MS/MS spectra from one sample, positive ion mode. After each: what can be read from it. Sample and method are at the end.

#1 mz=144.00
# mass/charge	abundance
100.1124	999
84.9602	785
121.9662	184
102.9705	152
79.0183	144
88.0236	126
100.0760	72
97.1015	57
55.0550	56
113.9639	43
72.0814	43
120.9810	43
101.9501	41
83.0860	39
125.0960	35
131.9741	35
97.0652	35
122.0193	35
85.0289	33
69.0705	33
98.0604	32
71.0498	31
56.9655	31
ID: No confident formula. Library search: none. It comes off at 2.1 min.

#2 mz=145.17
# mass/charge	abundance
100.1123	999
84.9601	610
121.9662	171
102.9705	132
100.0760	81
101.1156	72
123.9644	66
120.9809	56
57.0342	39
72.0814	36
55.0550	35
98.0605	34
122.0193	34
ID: Small ions: 100.1123 C6H14N+. No confident formula. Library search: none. It comes off at 2.1 min.

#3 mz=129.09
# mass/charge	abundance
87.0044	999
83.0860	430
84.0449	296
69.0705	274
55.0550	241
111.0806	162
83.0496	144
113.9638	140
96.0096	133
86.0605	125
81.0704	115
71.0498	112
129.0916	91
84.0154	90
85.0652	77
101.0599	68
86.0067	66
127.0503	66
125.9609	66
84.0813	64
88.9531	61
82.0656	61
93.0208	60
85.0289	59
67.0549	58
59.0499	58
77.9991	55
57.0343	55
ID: Small ions: 111.0806 C7H11O+, 101.0599 C5H9O2+, 86.0605 C4H8NO+, 85.0652 C5H9O+, 85.0289 C4H5O2+, 84.0813 C5H10N+, 84.0449 C4H6NO+, 83.0860 C6H11+, 83.0496 C5H7O+, 82.0656 C5H8N+, 81.0704 C6H9+, 71.0498 C4H7O+, 69.0705 C5H9+, 67.0549 C5H7+, 59.0499 C3H7O+. No confident formula. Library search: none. It comes off at 2.1 min.

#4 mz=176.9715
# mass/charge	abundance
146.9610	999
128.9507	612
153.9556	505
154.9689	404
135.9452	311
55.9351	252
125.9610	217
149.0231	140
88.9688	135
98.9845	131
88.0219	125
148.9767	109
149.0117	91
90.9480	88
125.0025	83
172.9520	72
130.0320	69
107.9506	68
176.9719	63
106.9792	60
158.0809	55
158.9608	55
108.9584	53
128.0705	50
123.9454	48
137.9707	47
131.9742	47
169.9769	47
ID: Reads as inorganic or metal-containing ion. (p = 0.80). It comes off at 2.1 min.

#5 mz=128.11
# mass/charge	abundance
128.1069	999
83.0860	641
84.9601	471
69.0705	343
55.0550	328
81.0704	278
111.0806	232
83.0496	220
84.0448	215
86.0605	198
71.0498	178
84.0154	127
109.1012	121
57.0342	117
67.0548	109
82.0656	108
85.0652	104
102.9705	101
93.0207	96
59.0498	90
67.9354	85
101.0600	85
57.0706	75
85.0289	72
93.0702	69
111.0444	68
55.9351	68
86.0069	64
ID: No confident formula. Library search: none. It comes off at 2.1 min.

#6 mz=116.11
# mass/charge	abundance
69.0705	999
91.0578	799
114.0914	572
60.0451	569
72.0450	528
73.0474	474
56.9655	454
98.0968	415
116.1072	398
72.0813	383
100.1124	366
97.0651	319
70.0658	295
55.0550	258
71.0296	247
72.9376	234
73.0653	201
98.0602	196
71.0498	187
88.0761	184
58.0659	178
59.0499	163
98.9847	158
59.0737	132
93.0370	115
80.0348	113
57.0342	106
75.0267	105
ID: No confident formula. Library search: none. It comes off at 2.1 min.

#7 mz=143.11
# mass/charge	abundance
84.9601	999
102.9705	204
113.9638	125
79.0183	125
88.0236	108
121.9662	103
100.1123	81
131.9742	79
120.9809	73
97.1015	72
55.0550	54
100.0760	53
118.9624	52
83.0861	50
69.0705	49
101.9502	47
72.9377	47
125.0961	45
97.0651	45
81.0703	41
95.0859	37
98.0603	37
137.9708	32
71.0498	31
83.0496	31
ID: No confident formula. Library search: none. It comes off at 2.1 min.

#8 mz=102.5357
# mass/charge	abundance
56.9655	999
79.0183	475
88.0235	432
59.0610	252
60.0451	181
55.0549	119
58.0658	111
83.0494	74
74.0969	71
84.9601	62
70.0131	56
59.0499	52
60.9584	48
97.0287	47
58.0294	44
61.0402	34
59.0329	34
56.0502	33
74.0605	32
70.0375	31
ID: No confident formula. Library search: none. It comes off at 2.1 min.

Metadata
Organism: Nostoc punctiforme
Mass spectrometer: Q Exactive
Preparation in this study: Colonies and surrounding agar extracted; analysed by UPLC-MS on a Q Exactive.
Medium: BG11 agar (with nitrogen)
Genotype: pks2 knockout
Extract: colony and surrounding agar
Strain: ATCC 29133 (PCC 73102)
Study: Nostoc punctiforme ATCC 29133
